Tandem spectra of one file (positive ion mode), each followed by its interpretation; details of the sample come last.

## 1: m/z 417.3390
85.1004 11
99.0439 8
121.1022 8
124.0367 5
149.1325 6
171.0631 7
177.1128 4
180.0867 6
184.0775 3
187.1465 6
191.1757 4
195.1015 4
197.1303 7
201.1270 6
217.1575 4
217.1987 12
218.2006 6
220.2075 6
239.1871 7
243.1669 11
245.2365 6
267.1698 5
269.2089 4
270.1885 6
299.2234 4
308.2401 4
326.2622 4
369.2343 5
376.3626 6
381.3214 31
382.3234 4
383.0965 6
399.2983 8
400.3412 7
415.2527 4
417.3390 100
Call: Best ion formula, uncertain: C27H45O3+. This scan alone may not settle the call. Eluted at 6.0 min.

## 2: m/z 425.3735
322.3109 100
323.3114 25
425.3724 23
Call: Tentatively CCCCCCCCC=CCCCCCCCC(=O)NCCC[N+](C)(C)CC(=O)[O-] or a related isomer (C25H48N2O3, [M+H]+). Confidence 0.69. Eluted at 6.0 min.
Peak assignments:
- 322.3109 C21H40NO+ (C4H9NO2 lost)
- 425.3724 precursor
Possible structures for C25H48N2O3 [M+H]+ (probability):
- CCCCCCCCC=CCCCCCCCC(=O)NCCC[N+](C)(C)CC(=O)[O-]: 0.69
- none of these: 0.31

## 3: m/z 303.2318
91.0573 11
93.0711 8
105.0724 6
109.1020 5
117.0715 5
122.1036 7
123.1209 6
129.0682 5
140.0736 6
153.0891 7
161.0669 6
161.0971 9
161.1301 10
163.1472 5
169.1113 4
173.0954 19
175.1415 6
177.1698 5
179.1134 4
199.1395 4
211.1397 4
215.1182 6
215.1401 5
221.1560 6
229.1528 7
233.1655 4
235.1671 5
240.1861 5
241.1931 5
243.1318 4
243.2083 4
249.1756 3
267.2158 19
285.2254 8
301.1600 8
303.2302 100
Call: The ion is C20H31O2+. Eluted at 6.0 min.

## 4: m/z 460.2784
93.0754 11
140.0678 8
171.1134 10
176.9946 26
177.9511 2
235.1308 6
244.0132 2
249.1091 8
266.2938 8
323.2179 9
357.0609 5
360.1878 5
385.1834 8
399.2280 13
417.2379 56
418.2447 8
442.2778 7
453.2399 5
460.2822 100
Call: Likely the lipid LPE O-16:1 (C21H44NO6P, [M+Na]+). Confidence 0.71. Eluted at 6.0 min.
Peak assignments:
- 140.0678 C5H11NNaO2+
- 177.9511 CH2NNaO6P+
- 360.1878 C15H32NNaO5P+ (C6H12O lost)
- 399.2280 C19H37NaO5P+ (C2H7NO lost)
- 417.2379 C19H39NaO6P+ (C2H5N lost)
- 460.2822 precursor

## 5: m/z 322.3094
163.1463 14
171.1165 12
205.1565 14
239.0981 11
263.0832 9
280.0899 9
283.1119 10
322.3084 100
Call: Best ion formula, uncertain: C21H40NO+. This ion alone may not settle the call. Eluted at 6.0 min.

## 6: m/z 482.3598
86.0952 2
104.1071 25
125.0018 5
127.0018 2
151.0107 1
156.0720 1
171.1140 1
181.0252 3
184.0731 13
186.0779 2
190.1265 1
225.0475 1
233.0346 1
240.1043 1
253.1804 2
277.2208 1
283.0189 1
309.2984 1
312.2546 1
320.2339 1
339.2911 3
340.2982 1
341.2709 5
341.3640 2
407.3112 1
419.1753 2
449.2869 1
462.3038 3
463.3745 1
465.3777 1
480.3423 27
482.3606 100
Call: The ion is C24H53NO6P+. Likely class: Glycerophospholipids. Confidence 1.00. Eluted at 6.1 min.
Peak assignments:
- 86.0952 C5H12N+
- 104.1071 C5H14NO+
- 181.0252 C5H10O5P+
- 184.0731 C5H15NO4P+
- 253.1804 C15H25O3+
- 320.2339 C16H35NO3P+ (C8H18O3 lost)
- 339.2911 C21H39O3+ (C3H14NO3P lost)
- 482.3606 precursor

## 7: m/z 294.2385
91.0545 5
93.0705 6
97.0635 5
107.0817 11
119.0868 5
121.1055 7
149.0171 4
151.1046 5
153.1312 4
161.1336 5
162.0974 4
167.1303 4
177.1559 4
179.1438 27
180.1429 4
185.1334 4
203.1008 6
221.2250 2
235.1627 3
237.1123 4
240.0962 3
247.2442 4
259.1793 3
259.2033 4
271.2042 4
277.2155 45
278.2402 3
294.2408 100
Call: C16H33NNaO2+; most likely C16H33NO2 as [M+Na]+. No structure assigned. This ion alone may not settle the call. Confidence 0.72. Eluted at 6.1 min.
Peak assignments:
- 91.0545 C7H7+
- 93.0705 C7H9+
- 161.1336 C12H17+ (C4H16NNaO2 lost)
- 277.2155 C16H30NaO2+ (NH3 lost)
- 294.2408 precursor

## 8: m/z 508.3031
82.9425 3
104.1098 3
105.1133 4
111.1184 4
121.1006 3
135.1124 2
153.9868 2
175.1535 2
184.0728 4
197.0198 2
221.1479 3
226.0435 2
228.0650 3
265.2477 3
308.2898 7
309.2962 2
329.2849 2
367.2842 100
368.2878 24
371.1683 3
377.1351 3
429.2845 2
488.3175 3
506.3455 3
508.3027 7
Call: Best ion formula, uncertain: C24H47NO8P+. Likely class: Glycerophospholipids. This scan alone may not settle the call. Confidence 0.81. Eluted at 6.2 min.
Peak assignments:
- 184.0728 C5H15NO4P+
- 367.2842 C22H39O4+ (C2H8NO4P lost)
- 508.3027 precursor

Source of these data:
Source: Homo sapiens
MS platform: maXis
Preparation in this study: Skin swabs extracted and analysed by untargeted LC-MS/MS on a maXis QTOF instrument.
Material: skin swab
Clinical group: psoriasis
Dataset: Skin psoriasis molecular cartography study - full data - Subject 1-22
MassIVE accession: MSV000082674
